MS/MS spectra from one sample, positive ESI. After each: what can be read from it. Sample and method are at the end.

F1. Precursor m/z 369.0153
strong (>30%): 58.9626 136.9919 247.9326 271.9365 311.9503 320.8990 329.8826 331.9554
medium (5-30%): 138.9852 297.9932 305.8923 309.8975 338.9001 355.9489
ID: Reads as inorganic or metal-containing ion. RT 742 s.

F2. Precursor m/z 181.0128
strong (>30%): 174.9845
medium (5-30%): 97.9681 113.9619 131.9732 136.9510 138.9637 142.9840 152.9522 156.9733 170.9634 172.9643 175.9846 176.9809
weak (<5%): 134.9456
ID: Reads as inorganic or metal-containing ion. RT 90 s.

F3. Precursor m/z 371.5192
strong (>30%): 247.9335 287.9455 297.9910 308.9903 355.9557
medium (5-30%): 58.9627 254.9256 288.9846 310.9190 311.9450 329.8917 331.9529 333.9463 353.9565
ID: Reads as inorganic or metal-containing ion. This scan alone may not settle the call. RT 316 s.

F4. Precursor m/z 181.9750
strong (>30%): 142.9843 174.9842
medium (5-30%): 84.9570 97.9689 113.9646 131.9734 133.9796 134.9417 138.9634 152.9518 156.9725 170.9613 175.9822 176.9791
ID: Reads as inorganic or metal-containing ion. RT 142 s.

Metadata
Organism or sample type: Mus musculus
Mass spectrometer: impact
Preparation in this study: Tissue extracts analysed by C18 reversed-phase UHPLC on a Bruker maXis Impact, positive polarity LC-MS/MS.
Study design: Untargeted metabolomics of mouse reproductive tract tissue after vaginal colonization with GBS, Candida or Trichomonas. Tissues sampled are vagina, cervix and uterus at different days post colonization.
Run details: method: C18 RP-UHPLC positive maXis Impact; material: cervix; treatment: GBS colonization
Repository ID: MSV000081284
